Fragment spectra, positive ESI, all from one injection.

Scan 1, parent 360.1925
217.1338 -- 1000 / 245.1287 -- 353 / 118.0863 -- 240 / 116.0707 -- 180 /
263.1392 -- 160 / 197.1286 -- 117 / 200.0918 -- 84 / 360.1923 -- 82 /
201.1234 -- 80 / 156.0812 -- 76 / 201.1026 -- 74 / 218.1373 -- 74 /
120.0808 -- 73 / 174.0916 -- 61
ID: Tentatively Pro-Phe-Pro, O=C(NC(Cc1ccccc1)C(=O)N1CCCC1C(=O)O)C1CCCN1 or a related isomer (C19H25N3O4, [M+H]+). Class: Polypeptides. (p = 0.51). RT = 2.7 min.
Peak assignments: 360.1923 C19H26N3O4+ (precursor); 263.1392 C14H19N2O3+ (C5H7NO lost); 245.1287 C14H17N2O2+; 217.1338 C13H17N2O+; 201.1234 C9H17N2O3+; 201.1026 C12H13N2O+; 200.0918 C9H14NO4+; 197.1286 C10H17N2O2+; 174.0916 C11H12NO+; 156.0812 C11H10N+; 120.0808 C8H10N+; 118.0863 C5H12NO2+; 116.0707 C5H10NO2+
Chance of each structure for C19H25N3O4 [M+H]+: Pro-Phe-Pro, O=C(NC(Cc1ccccc1)C(=O)N1CCCC1C(=O)O)C1CCCN1 (0.28); Phe-Pro-Pro, NC(Cc1ccccc1)C(=O)N1CCCC1C(=O)N1CCCC1C(=O)O (0.22); not listed (0.50)

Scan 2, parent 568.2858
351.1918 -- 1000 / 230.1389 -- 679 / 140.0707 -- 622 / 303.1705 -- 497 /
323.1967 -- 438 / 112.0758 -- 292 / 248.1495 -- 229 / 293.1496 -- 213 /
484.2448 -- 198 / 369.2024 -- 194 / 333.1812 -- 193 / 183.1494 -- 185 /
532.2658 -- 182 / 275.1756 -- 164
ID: Losses from the precursor: 2 H2O to 532.2658. Low-mass fragments fit 140.0707 C7H10NO2+, 112.0758 C6H10NO+. Ranked ion formulas (unconfirmed): C27H42N3O10+ (97% of fragment height). RT = 2.7 min

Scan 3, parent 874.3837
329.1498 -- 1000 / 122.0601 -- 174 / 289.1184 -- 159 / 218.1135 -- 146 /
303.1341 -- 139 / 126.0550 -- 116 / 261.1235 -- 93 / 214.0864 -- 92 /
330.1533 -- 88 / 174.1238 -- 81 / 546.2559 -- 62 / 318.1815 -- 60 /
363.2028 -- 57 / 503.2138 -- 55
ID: Low-mass fragments fit 174.1238 C7H16N3O2+, 126.0550 C6H8NO2+, 122.0601 C7H8NO+. RT = 2.7 min

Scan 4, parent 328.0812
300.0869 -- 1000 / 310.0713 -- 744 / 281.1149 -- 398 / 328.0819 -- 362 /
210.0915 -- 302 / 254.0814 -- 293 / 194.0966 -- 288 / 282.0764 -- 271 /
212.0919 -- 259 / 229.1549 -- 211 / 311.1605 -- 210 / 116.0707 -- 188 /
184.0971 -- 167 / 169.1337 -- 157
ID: C17H14NO6+; most likely C17H13NO6 as [M+H]+. No structure assigned. (p = 0.85). RT = 2.8 min.
Peak assignments: 328.0819 C17H14NO6+ (precursor); 310.0713 C17H12NO5+ (H2O lost); 300.0869 C16H14NO5+ (CO lost); 282.0764 C16H12NO4+ (CH2O2 lost); 254.0814 C15H12NO3+ (C2H2O3 lost); 210.0915 C14H12NO+; 194.0966 C14H12N+

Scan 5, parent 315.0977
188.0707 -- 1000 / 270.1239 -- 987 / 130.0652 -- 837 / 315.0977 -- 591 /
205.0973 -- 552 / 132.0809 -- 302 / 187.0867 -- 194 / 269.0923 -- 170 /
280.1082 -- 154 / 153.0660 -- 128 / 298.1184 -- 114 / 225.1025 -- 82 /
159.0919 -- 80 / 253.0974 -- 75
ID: C16H15N2O5+; most likely C16H14N2O5 as [M+H]+. No structure assigned. (p = 0.76). RT = 2.8 min.
Peak assignments: 315.0977 C16H15N2O5+ (precursor); 269.0923 C15H13N2O3+ (CH2O2 lost); 253.0974 C15H13N2O2+ (CH2O3 lost); 225.1025 C14H13N2O+ (C2H2O4 lost); 188.0707 C11H10NO2+; 187.0867 C11H11N2O+; 159.0919 C10H11N2+; 153.0660 C7H9N2O2+; 132.0809 C9H10N+; 130.0652 C9H8N+

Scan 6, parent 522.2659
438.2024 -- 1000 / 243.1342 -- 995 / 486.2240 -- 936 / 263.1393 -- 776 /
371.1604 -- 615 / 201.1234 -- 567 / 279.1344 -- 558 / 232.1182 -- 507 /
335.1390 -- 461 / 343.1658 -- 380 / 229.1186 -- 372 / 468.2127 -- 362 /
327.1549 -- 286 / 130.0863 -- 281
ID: Low-mass fragments fit 130.0863 C6H12NO2+. RT = 2.8 min

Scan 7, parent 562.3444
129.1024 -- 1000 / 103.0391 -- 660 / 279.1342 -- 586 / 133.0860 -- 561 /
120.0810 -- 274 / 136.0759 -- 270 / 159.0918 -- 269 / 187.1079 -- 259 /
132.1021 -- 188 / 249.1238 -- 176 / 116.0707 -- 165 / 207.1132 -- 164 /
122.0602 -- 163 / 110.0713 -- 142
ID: Composition C24H52NO13+; not identified further. This scan alone may not settle the call. RT = 2.8 min

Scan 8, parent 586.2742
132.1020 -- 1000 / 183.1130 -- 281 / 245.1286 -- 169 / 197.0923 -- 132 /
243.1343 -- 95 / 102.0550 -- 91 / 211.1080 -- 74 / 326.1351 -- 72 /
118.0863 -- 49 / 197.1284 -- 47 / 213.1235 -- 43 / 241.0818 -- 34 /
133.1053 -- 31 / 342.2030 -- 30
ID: Low-mass fragments fit 132.1020 C6H14NO2+, 102.0550 C4H8NO2+. RT = 2.8 min

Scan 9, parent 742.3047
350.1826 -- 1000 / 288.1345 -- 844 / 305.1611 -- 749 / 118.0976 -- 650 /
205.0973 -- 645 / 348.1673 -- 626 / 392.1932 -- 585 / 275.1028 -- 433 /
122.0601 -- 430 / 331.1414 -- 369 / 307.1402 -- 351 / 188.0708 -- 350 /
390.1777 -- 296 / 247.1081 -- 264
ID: Low-mass fragments fit 122.0601 C7H8NO+, 118.0976 C4H12N3O+. Ranked ion formulas (unconfirmed): C34H44N7O12+ (100% of fragment height). RT = 2.8 min

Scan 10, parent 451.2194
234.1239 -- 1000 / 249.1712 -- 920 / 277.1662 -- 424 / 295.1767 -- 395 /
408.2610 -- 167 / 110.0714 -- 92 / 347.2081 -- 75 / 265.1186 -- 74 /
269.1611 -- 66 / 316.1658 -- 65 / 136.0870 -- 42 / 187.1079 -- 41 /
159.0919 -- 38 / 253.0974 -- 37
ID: Best ion formula, uncertain: C21H31N4O7+. This scan alone may not settle the call. (p = 0.78). RT = 2.8 min.
Peak assignments: 316.1658 C17H22N3O3+; 295.1767 C14H23N4O3+; 277.1662 C14H21N4O2+; 269.1611 C12H21N4O3+; 265.1186 C13H17N2O4+; 249.1712 C13H21N4O+; 234.1239 C12H16N3O2+; 187.1079 C8H15N2O3+; 136.0870 C7H10N3+; 110.0714 C5H8N3+

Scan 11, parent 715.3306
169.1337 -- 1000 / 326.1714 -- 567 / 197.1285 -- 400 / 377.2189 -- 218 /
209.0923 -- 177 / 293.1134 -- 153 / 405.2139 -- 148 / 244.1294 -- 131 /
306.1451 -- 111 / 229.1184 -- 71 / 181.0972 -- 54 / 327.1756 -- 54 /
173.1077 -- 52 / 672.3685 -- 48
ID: Best ion formula, uncertain: C34H47N6O11+. (p = 0.54). RT = 2.8 min.
Peak assignments: 326.1714 C15H24N3O5+; 306.1451 C15H20N3O4+; 293.1134 C14H17N2O5+; 244.1294 C10H18N3O4+; 229.1184 C10H17N2O4+; 209.0923 C10H13N2O3+; 197.1285 C10H17N2O2+; 181.0972 C9H13N2O2+; 173.1077 C11H13N2+; 169.1337 C9H17N2O+

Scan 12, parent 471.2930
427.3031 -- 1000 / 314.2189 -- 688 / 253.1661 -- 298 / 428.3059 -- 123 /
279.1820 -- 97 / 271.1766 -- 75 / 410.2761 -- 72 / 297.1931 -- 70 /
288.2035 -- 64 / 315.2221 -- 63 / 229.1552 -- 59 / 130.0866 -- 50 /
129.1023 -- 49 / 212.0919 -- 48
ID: Losses from the precursor: CO2 to 427.3031. RT = 2.8 min

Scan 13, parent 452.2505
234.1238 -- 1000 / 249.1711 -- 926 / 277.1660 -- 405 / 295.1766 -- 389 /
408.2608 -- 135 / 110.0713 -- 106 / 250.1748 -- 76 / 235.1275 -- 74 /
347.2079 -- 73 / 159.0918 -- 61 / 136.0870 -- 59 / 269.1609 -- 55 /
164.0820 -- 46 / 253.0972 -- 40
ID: Best ion formula, uncertain: C21H34N5O6+. (p = 0.60). RT = 2.9 min.
Peak assignments: 408.2608 C20H34N5O4+ (CO2 lost); 347.2079 C18H27N4O3+; 295.1766 C14H23N4O3+; 277.1660 C14H21N4O2+; 269.1609 C12H21N4O3+; 249.1711 C13H21N4O+; 234.1238 C12H16N3O2+; 164.0820 C8H10N3O+; 159.0918 C10H11N2+; 136.0870 C7H10N3+; 110.0713 C5H8N3+

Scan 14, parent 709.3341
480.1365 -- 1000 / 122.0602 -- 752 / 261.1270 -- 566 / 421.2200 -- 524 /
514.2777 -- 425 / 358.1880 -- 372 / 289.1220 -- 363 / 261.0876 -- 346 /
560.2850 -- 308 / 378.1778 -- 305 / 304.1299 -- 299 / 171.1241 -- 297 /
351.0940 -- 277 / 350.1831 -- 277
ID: Low-mass fragments fit 171.1241 C7H15N4O+, 122.0602 C7H8NO+. RT = 2.9 min

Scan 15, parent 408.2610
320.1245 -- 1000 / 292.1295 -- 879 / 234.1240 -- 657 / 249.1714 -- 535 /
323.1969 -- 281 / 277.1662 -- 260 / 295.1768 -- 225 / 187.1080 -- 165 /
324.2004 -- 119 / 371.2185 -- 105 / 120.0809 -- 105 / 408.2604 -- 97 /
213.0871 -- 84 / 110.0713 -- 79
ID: C20H34N5O4+; most likely C20H33N5O4 as [M+H]+. No structure assigned. This scan alone may not settle the call. (p = 0.78). RT = 2.9 min.
Peak assignments: 408.2604 C20H34N5O4+ (precursor); 323.1969 C17H27N2O4+ (C3H7N3 lost); 295.1768 C14H23N4O3+; 292.1295 C14H18N3O4+; 277.1662 C14H21N4O2+; 249.1714 C13H21N4O+; 234.1240 C12H16N3O2+; 213.0871 C9H13N2O4+; 187.1080 C8H15N2O3+; 120.0809 C8H10N+; 110.0713 C5H8N3+

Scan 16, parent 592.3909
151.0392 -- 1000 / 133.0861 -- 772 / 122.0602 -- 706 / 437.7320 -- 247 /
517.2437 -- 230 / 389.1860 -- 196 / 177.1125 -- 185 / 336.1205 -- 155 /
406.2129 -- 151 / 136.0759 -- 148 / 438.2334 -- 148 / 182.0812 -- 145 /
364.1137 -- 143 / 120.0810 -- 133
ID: Best ion formula, uncertain: C26H58NO13+. This scan alone may not settle the call. (p = 0.74). RT = 2.9 min.
Peak assignments: 182.0812 C9H12NO3+; 177.1125 C8H17O4+; 151.0392 C8H7O3+; 133.0861 C6H13O3+

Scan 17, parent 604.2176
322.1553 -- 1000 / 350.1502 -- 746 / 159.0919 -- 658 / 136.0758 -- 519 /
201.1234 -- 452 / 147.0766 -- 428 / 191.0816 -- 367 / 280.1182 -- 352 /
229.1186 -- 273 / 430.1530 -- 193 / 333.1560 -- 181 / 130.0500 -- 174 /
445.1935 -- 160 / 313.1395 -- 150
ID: Low-mass fragments fit 159.0919 C10H11N2+, 147.0766 C5H11N2O3+, 136.0758 C8H10NO+, 130.0500 C5H8NO3+. RT = 2.9 min

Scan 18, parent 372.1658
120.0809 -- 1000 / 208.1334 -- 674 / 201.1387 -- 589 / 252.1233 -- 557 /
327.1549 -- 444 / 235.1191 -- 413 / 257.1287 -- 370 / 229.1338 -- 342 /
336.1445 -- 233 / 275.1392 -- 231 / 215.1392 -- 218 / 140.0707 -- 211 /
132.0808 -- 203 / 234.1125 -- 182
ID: C17H26NO8+; most likely C17H25NO8 as [M+H]+. No structure assigned. This scan alone may not settle the call. (p = 0.88). RT = 2.9 min.
Peak assignments: 336.1445 C17H22NO6+ (2 H2O lost); 252.1233 C13H18NO4+; 234.1125 C13H16NO3+; 208.1334 C12H18NO2+; 140.0707 C7H10NO2+; 132.0808 C9H10N+; 120.0809 C8H10N+

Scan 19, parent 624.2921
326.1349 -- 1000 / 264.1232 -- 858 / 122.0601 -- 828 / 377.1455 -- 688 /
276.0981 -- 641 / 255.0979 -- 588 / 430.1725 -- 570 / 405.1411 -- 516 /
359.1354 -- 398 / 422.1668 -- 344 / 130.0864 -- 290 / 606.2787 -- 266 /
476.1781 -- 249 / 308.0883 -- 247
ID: Low-mass fragments fit 130.0864 C6H12NO2+, 122.0601 C7H8NO+. RT = 2.9 min

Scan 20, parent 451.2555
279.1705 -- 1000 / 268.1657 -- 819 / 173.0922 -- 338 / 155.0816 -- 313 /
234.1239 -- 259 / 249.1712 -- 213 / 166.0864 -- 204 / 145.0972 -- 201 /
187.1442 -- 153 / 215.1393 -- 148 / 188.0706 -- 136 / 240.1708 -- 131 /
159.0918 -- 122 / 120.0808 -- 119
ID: Best ion formula, uncertain: C22H35N4O6+. (p = 0.90). RT = 2.9 min.
Peak assignments: 279.1705 C15H23N2O3+; 268.1657 C13H22N3O3+; 249.1712 C13H21N4O+; 240.1708 C12H22N3O2+; 234.1239 C12H16N3O2+; 215.1393 C10H19N2O3+; 188.0706 C11H10NO2+; 187.1442 C9H19N2O2+; 173.0922 C7H13N2O3+; 166.0864 C9H12NO2+; 159.0918 C10H11N2+; 155.0816 C7H11N2O2+; 145.0972 C6H13N2O2+; 120.0808 C8H10N+
Chance of each structure for C22H34N4O6 [M+H]+: CC(C)CC(NC(=O)C(NC(=O)C(C)N)C(C)O)C(=O)NC(Cc1ccccc1)C(=O)O (in silico) (0.05); CCC(C)C(NC(=O)C(NC(=O)C(C)N)C(C)O)C(=O)NC(Cc1ccccc1)C(=O)O (in silico) (0.05); not listed (0.90)

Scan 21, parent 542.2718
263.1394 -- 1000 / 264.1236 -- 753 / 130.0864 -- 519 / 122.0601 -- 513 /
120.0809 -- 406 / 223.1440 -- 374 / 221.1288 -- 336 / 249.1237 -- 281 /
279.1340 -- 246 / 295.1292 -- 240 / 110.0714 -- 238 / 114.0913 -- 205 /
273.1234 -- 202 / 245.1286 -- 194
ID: Best ion formula, uncertain: C25H40N3O10+. This spectrum alone may not be enough to confirm it. (p = 0.56). RT = 2.9 min.
Peak assignments: 295.1292 C14H19N2O5+; 279.1340 C14H19N2O4+; 273.1234 C15H17N2O3+; 264.1236 C14H18NO4+; 263.1394 C14H19N2O3+; 249.1237 C13H17N2O3+; 245.1286 C14H17N2O2+; 223.1440 C12H19N2O2+; 221.1288 C12H17N2O2+; 130.0864 C6H12NO2+; 122.0601 C7H8NO+; 120.0809 C8H10N+; 114.0913 C6H12NO+; 110.0714 C5H8N3+
Chance of each structure for C25H39N3O10 [M+H]+: CC(C)CC(NC(=O)C(NCC(=O)C(O)C(O)C(O)CO)C(C)O)C(=O)NC(Cc1ccccc1)C(=O)O (in silico) (0.10); not listed (0.90)

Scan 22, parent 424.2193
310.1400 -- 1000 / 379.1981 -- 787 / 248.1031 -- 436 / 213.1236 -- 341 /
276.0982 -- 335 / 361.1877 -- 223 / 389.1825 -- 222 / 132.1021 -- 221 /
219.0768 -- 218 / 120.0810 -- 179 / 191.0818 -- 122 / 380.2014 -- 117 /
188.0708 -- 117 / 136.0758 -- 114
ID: Losses from the precursor: H2O + NH3 to 389.1825, CH3NO to 379.1981. Low-mass fragments fit 136.0758 C8H10NO+, 132.1021 C6H14NO2+, 120.0810 C8H10N+. RT = 2.9 min

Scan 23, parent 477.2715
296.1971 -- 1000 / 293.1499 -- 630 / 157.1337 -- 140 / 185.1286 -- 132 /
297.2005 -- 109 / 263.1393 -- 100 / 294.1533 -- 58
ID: C24H37N4O6+; most likely C24H36N4O6 as [M+H]+. No structure assigned. Class: Polypeptides. This scan alone may not settle the call. (p = 0.86). RT = 2.9 min.
Peak assignments: 296.1971 C15H26N3O3+; 293.1499 C15H21N2O4+; 263.1393 C14H19N2O3+; 185.1286 C9H17N2O2+; 157.1337 C8H17N2O+

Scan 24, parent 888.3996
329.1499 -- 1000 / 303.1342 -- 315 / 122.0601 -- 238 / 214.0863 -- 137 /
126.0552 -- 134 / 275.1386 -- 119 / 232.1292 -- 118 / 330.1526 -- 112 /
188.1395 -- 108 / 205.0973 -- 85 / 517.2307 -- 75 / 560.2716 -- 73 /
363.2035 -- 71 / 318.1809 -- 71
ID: Low-mass fragments fit 126.0552 C6H8NO2+, 122.0601 C7H8NO+. RT = 2.9 min

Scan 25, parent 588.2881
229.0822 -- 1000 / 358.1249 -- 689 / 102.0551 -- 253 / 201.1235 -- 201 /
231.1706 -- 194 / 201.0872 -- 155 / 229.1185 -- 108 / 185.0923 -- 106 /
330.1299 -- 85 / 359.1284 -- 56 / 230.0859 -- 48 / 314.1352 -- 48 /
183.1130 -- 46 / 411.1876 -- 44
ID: Low-mass fragments fit 102.0551 C4H8NO2+. RT = 3.0 min

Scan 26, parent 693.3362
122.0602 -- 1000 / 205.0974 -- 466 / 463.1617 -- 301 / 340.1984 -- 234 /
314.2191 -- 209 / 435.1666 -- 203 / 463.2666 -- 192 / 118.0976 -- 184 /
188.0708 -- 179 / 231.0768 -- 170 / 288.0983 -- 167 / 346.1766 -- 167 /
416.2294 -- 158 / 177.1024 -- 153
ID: Low-mass fragments fit 122.0602 C7H8NO+, 118.0976 C4H12N3O+. RT = 3.0 min

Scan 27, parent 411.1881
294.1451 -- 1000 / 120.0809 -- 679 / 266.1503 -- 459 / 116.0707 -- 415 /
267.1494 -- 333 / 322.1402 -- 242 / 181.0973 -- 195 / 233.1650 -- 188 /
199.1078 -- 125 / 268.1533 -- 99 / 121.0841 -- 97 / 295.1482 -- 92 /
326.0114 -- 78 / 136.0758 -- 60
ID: Best ion formula, uncertain: C18H27N4O7+. (p = 0.56). RT = 3.0 min.
Peak assignments: 322.1402 C15H20N3O5+ (C3H7NO2 lost); 294.1451 C14H20N3O4+; 267.1494 C17H19N2O+; 266.1503 C13H20N3O3+; 233.1650 C14H21N2O+; 199.1078 C9H15N2O3+; 181.0973 C9H13N2O2+; 136.0758 C8H10NO+; 120.0809 C8H10N+; 116.0707 C5H10NO2+

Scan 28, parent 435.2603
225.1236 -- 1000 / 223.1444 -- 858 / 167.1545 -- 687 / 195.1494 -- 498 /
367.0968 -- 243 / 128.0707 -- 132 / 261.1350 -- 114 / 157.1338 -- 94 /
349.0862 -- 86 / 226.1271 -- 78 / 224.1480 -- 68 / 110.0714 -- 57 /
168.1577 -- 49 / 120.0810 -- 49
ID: C22H35N4O5+; most likely C22H34N4O5 as [M+H]+. No structure assigned. (p = 0.81). RT = 3.0 min.
Peak assignments: 261.1350 C13H17N4O2+; 225.1236 C11H17N2O3+; 223.1444 C12H19N2O2+; 195.1494 C11H19N2O+; 167.1545 C10H19N2+; 157.1338 C8H17N2O+; 128.0707 C6H10NO2+; 120.0810 C8H10N+; 110.0714 C5H8N3+

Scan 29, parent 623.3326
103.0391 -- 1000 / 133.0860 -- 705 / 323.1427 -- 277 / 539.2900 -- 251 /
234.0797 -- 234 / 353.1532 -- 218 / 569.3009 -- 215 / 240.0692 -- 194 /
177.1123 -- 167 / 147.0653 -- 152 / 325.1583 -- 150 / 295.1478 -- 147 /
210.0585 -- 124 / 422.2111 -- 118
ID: Losses from the precursor: 3 H2O to 569.3009. Low-mass fragments fit 147.0653 C6H11O4+, 133.0860 C6H13O3+, 103.0391 C4H7O3+. RT = 3.0 min

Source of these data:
Source: Tumebacillus sp. BK434
Mass spectrometer: Q Exactive
Medium: R2A
Material: culture supernatant
Method: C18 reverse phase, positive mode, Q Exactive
Extract: methanol-water (1:1)
Strain: Tumebacillus sp. BK434
Data set: Populus trees 153 microbial isolates
Accession: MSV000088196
